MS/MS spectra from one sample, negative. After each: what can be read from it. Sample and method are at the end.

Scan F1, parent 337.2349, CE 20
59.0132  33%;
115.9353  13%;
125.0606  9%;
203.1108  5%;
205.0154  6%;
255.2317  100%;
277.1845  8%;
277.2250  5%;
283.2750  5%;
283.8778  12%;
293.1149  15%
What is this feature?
By mass alone: 125.0606 C7H9O2-, 59.0132 C2H3O2-. Retention time: 865 s.

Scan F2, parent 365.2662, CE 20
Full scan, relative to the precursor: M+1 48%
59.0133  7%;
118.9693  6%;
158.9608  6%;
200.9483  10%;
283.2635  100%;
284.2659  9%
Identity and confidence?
By mass alone: 59.0133 C2H3O2-. Retention time: 866 s.

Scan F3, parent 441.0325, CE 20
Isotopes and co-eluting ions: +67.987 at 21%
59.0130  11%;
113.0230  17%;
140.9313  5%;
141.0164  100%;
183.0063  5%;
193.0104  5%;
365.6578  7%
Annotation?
Reads as magnesium adduct ion (MgC16H16NO10Cl-). (p = 0.52). Retention time: 867 s.

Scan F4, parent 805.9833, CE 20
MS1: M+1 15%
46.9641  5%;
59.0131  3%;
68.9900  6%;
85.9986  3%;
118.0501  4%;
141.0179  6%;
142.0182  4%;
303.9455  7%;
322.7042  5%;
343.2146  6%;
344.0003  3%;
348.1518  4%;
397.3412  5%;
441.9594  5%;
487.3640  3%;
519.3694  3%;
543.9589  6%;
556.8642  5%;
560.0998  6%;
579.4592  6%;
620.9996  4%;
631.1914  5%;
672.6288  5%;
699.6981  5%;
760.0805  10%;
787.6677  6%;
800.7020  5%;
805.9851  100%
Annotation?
By mass alone: 118.0501 C4H8NO3-, 59.0131 C2H3O2-. Retention time: 868 s.

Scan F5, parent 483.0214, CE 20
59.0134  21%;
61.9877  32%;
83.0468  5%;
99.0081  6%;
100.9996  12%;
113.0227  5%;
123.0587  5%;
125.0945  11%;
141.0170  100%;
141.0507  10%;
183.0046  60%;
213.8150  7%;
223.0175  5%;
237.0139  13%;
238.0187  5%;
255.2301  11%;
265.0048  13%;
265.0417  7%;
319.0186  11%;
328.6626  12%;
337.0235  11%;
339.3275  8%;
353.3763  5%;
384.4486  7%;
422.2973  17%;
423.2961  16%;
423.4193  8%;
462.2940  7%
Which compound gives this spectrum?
By mass alone: 99.0081 C4H3O3-, 59.0134 C2H3O2-. Retention time: 869 s.

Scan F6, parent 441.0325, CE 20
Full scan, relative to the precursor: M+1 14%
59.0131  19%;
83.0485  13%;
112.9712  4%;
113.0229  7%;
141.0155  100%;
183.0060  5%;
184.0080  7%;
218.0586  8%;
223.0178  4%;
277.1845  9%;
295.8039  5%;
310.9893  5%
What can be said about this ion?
Reads as magnesium adduct ion (MgC16H16NO10Cl-). (p = 0.52). Retention time: 871 s.

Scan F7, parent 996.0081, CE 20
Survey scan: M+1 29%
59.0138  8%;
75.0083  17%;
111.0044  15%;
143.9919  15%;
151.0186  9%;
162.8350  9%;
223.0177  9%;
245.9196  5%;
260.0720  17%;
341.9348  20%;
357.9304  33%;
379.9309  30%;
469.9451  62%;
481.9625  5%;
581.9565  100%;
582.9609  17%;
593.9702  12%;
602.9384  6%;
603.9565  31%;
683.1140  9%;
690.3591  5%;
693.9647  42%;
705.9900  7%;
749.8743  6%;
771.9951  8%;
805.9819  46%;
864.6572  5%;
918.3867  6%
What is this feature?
By mass alone: 75.0083 C2H3O3-, 59.0138 C2H3O2-. Retention time: 875 s.

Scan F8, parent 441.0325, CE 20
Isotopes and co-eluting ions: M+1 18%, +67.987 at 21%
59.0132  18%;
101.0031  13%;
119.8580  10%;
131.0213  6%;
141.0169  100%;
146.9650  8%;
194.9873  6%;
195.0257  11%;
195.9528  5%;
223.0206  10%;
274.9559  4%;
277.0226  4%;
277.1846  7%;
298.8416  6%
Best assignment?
By mass alone: 59.0132 C2H3O2-. Retention time: 876 s.

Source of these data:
Organism listed for the study: Mesocricetus auratus
Acquired on: Agilent 6545 QTOF
Preparation in this study: Right brain hemisphere snap-frozen, lipids extracted at CEMBIO; reversed-phase UHPLC (Poroshell 120 EC-C18) with Agilent 6545 QTOF-MS, positive and negative ESI, iterative MS/MS.
Sample: chromatography: Reversed phase; Agilent InfinityLab Poroshell 120 EC-C18 (100 x 3mm,2.7um); material: Brain
Data set: Advanced Lipidomics Using UHPLC-ESI-QTOF-MS/MS Reveals Novel Lipids in Hibernating Syrian Hamsters
